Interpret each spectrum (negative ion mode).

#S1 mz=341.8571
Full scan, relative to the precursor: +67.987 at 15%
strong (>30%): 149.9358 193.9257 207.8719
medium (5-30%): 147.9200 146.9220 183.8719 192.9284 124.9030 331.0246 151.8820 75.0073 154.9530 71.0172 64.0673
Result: Likely inorganic or metal-containing ion. tR 9.5 min. Collision energy 21.5.

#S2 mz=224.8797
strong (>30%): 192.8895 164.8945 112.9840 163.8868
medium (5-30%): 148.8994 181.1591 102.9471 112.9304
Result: Likely inorganic or metal-containing ion. tR 9.5 min. Collision energy 21.5.

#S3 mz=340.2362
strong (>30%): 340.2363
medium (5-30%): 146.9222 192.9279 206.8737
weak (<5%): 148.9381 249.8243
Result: Tentative composition C23H31O2-. The selected precursor is its M+1 isotope peak. tR 9.5 min. Collision energy 21.5.

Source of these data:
Sample origin: Solanum lycopersicum
Mass spectrometer: Thermo Q Exactive Plus Orbitrap
This injection: extract: isopropanol/chloroform/methanol lipid extraction; material: roots; strain: Moneymaker; method: C30 reversed phase, negative mode; treatment: control (no waterlogging)
Data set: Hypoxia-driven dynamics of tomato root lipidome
